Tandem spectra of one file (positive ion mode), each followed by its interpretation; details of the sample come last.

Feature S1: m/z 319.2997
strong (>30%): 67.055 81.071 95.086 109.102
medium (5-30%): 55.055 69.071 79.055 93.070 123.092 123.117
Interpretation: Likely formula C22H40O2 ([M+H-H2O]+, ion C22H39O+). Class: Fatty Acyls. Estimated probability 0.82. Eluted at 991 s. Collision energy 55.
Peak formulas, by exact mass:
- m/z 55.055 C4H7+
- m/z 67.055 C5H7+
- m/z 69.071 C5H9+
- m/z 79.055 C6H7+
- m/z 81.071 C6H9+
- m/z 93.070 C7H9+
- m/z 95.086 C7H11+
- m/z 109.102 C8H13+
- m/z 123.117 C9H15+ loss of C13H24O

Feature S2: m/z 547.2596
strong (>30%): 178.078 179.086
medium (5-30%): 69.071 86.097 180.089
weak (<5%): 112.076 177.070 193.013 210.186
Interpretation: Ion formula probably C35H35N2O4+. Estimated probability 0.87. Eluted at 989 s. Collision energy 55.
Peak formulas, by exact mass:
- m/z 69.071 C5H9+
- m/z 86.097 C5H12N+
- m/z 178.078 C14H10+•
- m/z 179.086 C14H11+

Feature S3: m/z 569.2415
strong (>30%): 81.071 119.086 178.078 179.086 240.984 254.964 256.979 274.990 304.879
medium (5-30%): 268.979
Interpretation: Ion formula probably C35H34N2NaO4+. Another ion of the same compound would help confirm this. Much of the strong signal is not assigned to this ion. Eluted at 993 s. Collision energy 55.

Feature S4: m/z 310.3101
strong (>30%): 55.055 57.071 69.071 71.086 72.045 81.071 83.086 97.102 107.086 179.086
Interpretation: Ion formula probably C20H40NO+. A better scan would help confirm this. Estimated probability 0.86. Eluted at 991 s. Collision energy 55.
Peak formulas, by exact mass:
- m/z 55.055 C4H7+
- m/z 57.071 C4H9+
- m/z 69.071 C5H9+
- m/z 71.086 C5H11+
- m/z 72.045 C3H6NO+
- m/z 81.071 C6H9+
- m/z 83.086 C6H11+
- m/z 97.102 C7H13+
- m/z 107.086 C8H11+

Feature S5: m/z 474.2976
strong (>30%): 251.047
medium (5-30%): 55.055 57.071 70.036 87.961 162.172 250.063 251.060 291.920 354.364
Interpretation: Likely formula C29H41NO3 ([M+Na]+, ion C29H41NNaO3+). Class: Fluorenes. Another ion of the same compound would help confirm this. Estimated probability 0.88. Eluted at 991 s. Collision energy 55.
Peak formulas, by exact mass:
- m/z 55.055 C4H7+
- m/z 57.071 C4H9+

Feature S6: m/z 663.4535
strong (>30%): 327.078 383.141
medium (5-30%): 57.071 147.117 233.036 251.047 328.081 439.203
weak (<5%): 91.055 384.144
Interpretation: Likely formula C42H63O4P ([M+H]+, ion C42H64O4P+). Eluted at 989 s. Collision energy 55.

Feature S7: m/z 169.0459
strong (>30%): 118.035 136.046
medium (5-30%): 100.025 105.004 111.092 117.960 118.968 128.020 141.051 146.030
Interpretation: Reads as magnesium adduct ion (MgC5H9N2O3+). Estimated probability 0.82. Eluted at 994 s. Collision energy 55.

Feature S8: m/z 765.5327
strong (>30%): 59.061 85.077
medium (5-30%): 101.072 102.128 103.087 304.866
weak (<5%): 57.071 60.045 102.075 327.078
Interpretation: Small ions: 103.087 C4H11N2O+, 102.128 C6H16N+, 101.072 C4H9N2O+, 85.077 C4H9N2+. Eluted at 994 s. Collision energy 55.

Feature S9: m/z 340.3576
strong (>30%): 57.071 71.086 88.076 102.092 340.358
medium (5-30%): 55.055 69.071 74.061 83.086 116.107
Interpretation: Tentatively Docosanamide, CCCCCCCCCCCCCCCCCCCCCC(N)=O or a related isomer (C22H45NO, [M+H]+). Class: Fatty Acyls. Estimated probability 0.63. Eluted at 995 s. Collision energy 55.
Peak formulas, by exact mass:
- m/z 55.055 C4H7+
- m/z 57.071 C4H9+
- m/z 69.071 C5H9+
- m/z 71.086 C5H11+
- m/z 74.061 C3H8NO+
- m/z 83.086 C6H11+
- m/z 88.076 C4H10NO+
- m/z 102.092 C5H12NO+
- m/z 116.107 C6H14NO+
- m/z 340.358 C22H46NO+ (precursor)
Possible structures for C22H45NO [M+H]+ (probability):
- Docosanamide, CCCCCCCCCCCCCCCCCCCCCC(N)=O (0.63)
- not listed (0.37)

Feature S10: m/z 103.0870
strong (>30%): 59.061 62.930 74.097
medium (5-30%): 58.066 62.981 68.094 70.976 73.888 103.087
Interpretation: Ion formula probably C4H11N2O+. Eluted at 989 s. Collision energy 55.

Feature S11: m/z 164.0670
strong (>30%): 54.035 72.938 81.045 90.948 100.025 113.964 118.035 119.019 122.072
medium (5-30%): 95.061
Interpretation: Small ions: 95.061 C5H7N2+. Eluted at 995 s. Collision energy 55.

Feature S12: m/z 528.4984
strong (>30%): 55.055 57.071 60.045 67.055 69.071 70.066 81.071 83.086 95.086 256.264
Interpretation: Likely the lipid Cer 32:0;O3 (C32H65NO4, [M+H]+). Estimated probability 0.77. Eluted at 991 s. Collision energy 55.
Peak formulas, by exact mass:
- m/z 55.055 C4H7+
- m/z 57.071 C4H9+
- m/z 60.045 C2H6NO+
- m/z 67.055 C5H7+
- m/z 69.071 C5H9+
- m/z 70.066 C4H8N+
- m/z 81.071 C6H9+
- m/z 83.086 C6H11+
- m/z 95.086 C7H11+
- m/z 256.264 C16H34NO+

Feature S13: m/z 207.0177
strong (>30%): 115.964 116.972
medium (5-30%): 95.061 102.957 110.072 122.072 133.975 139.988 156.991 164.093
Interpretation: Reads as nickel adduct ion (NiC7H9N4+). Estimated probability 0.56. Eluted at 990 s. Collision energy 55.

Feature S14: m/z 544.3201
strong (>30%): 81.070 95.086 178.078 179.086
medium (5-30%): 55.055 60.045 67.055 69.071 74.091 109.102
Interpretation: Small ions: 109.102 C8H13+, 95.086 C7H11+, 81.070 C6H9+, 67.055 C5H7+. Eluted at 992 s. Collision energy 55.

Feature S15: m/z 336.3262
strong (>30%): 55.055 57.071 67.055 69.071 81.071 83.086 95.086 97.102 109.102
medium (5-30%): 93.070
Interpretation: A weak lead: FA 22:2 amide, C22H41NO, [M+H]+. Estimated probability 0.90. Eluted at 993 s. Collision energy 55.
Peak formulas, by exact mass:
- m/z 55.055 C4H7+
- m/z 57.071 C4H9+
- m/z 67.055 C5H7+
- m/z 69.071 C5H9+
- m/z 81.071 C6H9+
- m/z 83.086 C6H11+
- m/z 93.070 C7H9+
- m/z 95.086 C7H11+
- m/z 97.102 C7H13+
- m/z 109.102 C8H13+

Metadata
Sample origin: Bacteroides thetaiotaomicron
Instrument: Thermo Q-Exactive HF
Preparation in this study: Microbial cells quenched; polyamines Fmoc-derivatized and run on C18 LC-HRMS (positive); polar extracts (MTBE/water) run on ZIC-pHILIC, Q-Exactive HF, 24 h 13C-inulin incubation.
Sample: time: 24 h; method: Fmoc-derivatization-LC-HRMS; material: microbial cells; strain: ATCC 29148; treatment: 13C-labelled inulin tracer
Title: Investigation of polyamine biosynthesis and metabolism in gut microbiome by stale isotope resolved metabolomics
